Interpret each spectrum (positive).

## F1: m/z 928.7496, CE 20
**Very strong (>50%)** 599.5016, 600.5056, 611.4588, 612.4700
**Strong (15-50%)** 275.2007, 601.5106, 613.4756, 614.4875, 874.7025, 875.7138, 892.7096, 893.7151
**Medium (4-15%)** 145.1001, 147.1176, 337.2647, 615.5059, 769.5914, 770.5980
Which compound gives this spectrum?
The ion is C57H100NO8+. Likely class: Glycerolipids. What was isolated is the M+2 isotope of that ion. Observed at 5.8 min.

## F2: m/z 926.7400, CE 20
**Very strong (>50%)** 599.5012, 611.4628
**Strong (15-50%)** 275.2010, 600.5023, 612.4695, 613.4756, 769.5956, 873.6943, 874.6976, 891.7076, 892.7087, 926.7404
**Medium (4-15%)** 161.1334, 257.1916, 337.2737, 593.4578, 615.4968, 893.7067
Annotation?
The ion is C57H100NO8+. Likely class: Glycerolipids. Observed at 5.8 min.
Peaks:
926.7404 C57H100NO8+ (precursor)
892.7087 C56H94NO7+
891.7076 C57H95O7+
874.6976 C56H92NO6+
873.6943 C57H93O6+
769.5956 C48H81O7+
615.4968 C39H67O5+
599.5012 C39H67O4+
593.4578 C39H61O4+
337.2737 C21H37O3+
275.2010 C18H27O2+
257.1916 C18H25O+
161.1334 C12H17+

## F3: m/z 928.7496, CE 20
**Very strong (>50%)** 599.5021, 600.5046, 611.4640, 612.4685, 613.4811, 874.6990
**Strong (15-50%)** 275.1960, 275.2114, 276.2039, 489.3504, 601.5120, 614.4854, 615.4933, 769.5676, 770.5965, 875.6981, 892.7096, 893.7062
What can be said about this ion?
The ion is C57H102NO8+. Likely class: Glycerolipids. This scan alone may not settle the call. Observed at 5.8 min.
Peaks:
770.5965 C47H80NO7+
613.4811 C39H65O5+
612.4685 C38H62NO5+
611.4640 C39H63O5+
600.5046 C38H66NO4+
599.5021 C39H67O4+
489.3504 C37H45+

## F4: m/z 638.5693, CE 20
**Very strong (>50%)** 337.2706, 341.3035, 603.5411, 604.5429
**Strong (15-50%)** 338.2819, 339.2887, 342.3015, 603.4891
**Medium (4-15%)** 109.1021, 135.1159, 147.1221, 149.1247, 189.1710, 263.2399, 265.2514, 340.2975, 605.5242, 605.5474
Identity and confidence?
The ion is C39H76NO5+. Observed at 5.8 min.

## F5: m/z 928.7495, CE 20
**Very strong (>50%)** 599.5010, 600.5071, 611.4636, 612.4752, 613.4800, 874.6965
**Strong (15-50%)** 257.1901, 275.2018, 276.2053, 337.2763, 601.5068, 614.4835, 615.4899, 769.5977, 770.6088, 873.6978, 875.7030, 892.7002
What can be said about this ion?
The ion is C57H100NO8+. Likely class: Glycerolipids. What was isolated is the M+2 isotope of that ion. Observed at 5.8 min.

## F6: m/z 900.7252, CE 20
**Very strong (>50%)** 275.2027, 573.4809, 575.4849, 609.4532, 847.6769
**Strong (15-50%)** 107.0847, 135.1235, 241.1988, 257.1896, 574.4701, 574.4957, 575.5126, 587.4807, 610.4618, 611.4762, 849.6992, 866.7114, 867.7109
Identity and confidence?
No confident match or formula. Observed at 5.8 min.

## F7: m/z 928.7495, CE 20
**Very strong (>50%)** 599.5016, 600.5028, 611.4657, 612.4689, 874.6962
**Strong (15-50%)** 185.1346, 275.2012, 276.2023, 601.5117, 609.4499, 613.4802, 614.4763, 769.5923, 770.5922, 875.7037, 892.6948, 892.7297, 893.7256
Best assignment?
The ion is C57H100NO8+. What was isolated is the M+2 isotope of that ion. Observed at 5.8 min.

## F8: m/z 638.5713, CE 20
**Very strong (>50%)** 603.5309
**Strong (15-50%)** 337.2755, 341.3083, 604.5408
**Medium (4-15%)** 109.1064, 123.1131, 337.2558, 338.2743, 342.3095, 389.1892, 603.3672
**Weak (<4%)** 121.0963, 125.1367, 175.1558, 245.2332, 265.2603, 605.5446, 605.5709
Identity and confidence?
The ion is C39H76NO5+. Likely class: Glycerolipids. This scan alone may not settle the call. Observed at 5.8 min.
Peaks:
337.2755 C21H37O3+
337.2558 C24H33O+

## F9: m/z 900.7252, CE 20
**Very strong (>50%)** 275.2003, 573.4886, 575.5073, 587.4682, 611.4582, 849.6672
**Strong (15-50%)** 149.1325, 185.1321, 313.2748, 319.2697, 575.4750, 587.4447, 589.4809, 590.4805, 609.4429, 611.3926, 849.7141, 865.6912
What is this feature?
Tentatively the lipid HexCer 49:5;O3 (C55H99NO9, [M+H-H2O]+). Observed at 5.8 min.
Peaks:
865.6912 C55H93O7+
590.4805 C36H64NO5+
589.4809 C37H65O5+
587.4682 C37H63O5+
573.4886 C37H65O4+
313.2748 C19H37O3+
275.2003 C18H27O2+
185.1321 C14H17+
149.1325 C11H17+

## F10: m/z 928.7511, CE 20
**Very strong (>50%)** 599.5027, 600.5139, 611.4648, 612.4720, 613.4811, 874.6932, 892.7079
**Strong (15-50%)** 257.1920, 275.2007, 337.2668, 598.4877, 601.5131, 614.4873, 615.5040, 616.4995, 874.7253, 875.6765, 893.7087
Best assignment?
The ion is C57H100NO8+. Likely class: Glycerolipids. What was isolated is the M+2 isotope of that ion. Observed at 5.8 min.

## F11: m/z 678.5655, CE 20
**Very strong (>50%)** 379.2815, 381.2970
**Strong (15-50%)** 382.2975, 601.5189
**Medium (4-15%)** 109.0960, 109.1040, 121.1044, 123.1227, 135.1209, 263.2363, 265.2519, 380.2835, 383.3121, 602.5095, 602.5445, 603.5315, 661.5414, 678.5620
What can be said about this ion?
Ion formula probably C41H76NO6+. This scan alone may not settle the call. Observed at 5.8 min.

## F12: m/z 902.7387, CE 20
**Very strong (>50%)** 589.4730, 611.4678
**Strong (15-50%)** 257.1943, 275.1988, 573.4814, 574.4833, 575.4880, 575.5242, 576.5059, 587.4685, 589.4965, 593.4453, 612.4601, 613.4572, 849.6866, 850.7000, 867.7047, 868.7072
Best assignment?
The ion is C55H100NO8+. This scan alone may not settle the call. Observed at 5.8 min.
Peaks:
868.7072 C54H94NO7+
867.7047 C55H95O7+
850.7000 C54H92NO6+
593.4453 C35H61O7+
587.4685 C37H63O5+
575.5242 C34H71O6+
575.4880 C33H67O7+
574.4833 C36H64NO4+

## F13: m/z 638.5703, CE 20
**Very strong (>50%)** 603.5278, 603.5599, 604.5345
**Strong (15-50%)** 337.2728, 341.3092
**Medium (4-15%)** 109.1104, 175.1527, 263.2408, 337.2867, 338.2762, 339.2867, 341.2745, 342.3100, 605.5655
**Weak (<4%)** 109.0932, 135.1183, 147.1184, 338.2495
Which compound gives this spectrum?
The ion is C39H76NO5+. Observed at 5.8 min.
Peaks:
604.5345 C38H70NO4+
337.2728 C21H37O3+

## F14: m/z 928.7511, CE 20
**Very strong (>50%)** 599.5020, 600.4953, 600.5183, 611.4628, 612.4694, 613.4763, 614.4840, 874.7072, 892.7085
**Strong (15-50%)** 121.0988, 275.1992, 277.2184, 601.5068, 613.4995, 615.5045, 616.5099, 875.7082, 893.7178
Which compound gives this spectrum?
The ion is C57H100NO8+. What was isolated is the M+2 isotope of that ion. Observed at 5.8 min.

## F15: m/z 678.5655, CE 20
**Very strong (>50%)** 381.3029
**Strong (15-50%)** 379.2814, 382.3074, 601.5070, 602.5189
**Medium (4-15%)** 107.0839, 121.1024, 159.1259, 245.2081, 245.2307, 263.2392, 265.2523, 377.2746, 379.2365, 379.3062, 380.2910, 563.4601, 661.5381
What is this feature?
Ion formula probably C41H76NO6+. Observed at 5.8 min.
Peaks:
661.5381 C41H73O6+
602.5189 C38H68NO4+
381.3029 C23H41O4+
379.3062 C20H43O6+
265.2523 C18H33O+
263.2392 C18H31O+
121.1024 C9H13+

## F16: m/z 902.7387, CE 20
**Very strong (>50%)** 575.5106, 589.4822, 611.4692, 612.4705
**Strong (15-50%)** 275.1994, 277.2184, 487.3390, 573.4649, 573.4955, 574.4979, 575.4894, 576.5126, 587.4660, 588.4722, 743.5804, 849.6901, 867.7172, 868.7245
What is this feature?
The ion is C55H100NO8+. Likely class: Glycerolipids. This scan alone may not settle the call. Observed at 5.8 min.
Peaks:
743.5804 C46H79O7+
589.4822 C37H65O5+
587.4660 C37H63O5+
575.4894 C33H67O7+
277.2184 C18H29O2+
275.1994 C18H27O2+

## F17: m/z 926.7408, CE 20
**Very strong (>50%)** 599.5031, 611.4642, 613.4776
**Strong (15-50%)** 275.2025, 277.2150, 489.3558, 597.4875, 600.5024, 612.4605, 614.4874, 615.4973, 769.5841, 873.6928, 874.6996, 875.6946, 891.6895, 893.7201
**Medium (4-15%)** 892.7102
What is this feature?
The ion is C57H100NO8+. Likely class: Glycerolipids. This scan alone may not settle the call. Observed at 5.8 min.
Peaks:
892.7102 C56H94NO7+
874.6996 C56H92NO6+
873.6928 C57H93O6+
615.4973 C39H67O5+
611.4642 C39H63O5+
600.5024 C38H66NO4+
599.5031 C39H67O4+
597.4875 C39H65O4+
277.2150 C18H29O2+
275.2025 C18H27O2+

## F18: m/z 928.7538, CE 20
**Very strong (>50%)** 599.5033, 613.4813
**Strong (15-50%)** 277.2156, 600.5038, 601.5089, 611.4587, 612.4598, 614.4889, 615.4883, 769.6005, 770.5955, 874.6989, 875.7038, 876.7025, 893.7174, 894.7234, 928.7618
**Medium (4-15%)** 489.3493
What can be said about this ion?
Ion formula probably C57H100NO8+. What was isolated is the M+2 isotope of that ion. Observed at 5.9 min.

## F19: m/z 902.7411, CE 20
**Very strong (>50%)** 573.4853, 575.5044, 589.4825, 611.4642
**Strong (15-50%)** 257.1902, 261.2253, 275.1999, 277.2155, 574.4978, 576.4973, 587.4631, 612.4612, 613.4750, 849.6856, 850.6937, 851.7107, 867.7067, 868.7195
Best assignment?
Ion formula probably C55H100NO8+. Likely class: Glycerolipids. Observed at 5.9 min.
Peaks:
867.7067 C55H95O7+
850.6937 C54H92NO6+
589.4825 C37H65O5+
575.5044 C37H67O4+
573.4853 C37H65O4+
277.2155 C18H29O2+
275.1999 C18H27O2+
257.1902 C18H25O+

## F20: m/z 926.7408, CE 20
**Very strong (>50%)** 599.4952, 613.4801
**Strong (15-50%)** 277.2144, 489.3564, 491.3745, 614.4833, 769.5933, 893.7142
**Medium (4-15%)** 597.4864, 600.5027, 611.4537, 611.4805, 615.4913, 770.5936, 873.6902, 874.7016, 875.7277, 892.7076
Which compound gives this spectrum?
The ion is C57H100NO8+. Likely class: Glycerolipids. This scan alone may not settle the call. Observed at 5.9 min.
Peaks:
892.7076 C56H94NO7+
770.5936 C47H80NO7+
769.5933 C48H81O7+
613.4801 C39H65O5+
611.4537 C35H63O8+
600.5027 C38H66NO4+
597.4864 C39H65O4+
491.3745 C30H51O5+

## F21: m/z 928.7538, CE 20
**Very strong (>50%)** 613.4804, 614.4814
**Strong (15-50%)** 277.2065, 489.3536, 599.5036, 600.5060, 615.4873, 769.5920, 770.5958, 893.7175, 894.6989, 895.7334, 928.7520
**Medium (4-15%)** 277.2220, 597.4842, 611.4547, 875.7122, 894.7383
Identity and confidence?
Ion formula probably C57H100NO8+. What was isolated is the M+2 isotope of that ion. Observed at 5.9 min.

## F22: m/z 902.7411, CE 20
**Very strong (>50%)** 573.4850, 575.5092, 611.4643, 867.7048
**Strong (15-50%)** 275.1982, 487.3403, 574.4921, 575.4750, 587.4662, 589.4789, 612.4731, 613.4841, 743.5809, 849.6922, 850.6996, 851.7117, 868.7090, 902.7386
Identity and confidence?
The ion is C55H100NO8+. Likely class: Glycerolipids. This scan alone may not settle the call. Observed at 5.9 min.
Peaks:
902.7386 C55H100NO8+ (precursor)
868.7090 C54H94NO7+
867.7048 C55H95O7+
850.6996 C54H92NO6+
849.6922 C55H93O6+
743.5809 C46H79O7+
613.4841 C39H65O5+
587.4662 C37H63O5+
575.5092 C37H67O4+
573.4850 C37H65O4+

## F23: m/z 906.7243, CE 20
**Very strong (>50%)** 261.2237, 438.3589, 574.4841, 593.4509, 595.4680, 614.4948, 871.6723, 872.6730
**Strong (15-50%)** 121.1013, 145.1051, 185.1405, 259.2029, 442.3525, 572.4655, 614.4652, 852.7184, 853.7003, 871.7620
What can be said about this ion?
Low-mass fragments fit 121.1013 C9H13+. Observed at 5.9 min.

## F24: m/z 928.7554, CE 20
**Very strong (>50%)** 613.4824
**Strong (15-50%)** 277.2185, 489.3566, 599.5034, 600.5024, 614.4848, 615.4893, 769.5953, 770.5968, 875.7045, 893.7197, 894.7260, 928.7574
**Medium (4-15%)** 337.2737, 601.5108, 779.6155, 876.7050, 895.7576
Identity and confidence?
Ion formula probably C57H100NO8+. What was isolated is the M+2 isotope of that ion. Observed at 5.9 min.

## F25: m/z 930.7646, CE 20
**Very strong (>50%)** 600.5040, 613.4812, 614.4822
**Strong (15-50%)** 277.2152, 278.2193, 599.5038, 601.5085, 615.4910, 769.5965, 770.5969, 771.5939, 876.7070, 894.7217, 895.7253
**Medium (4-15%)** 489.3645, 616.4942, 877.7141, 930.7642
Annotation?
The ion is C57H102NO8+. What was isolated is the M+2 isotope of that ion. Observed at 5.9 min.

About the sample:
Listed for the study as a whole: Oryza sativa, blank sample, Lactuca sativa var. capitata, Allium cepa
Mass spectrometer: Waters Xevo G2 Q-Tof
Sample: cultivar: Misuzu; tissue: seed; organism: Glycine max
Project: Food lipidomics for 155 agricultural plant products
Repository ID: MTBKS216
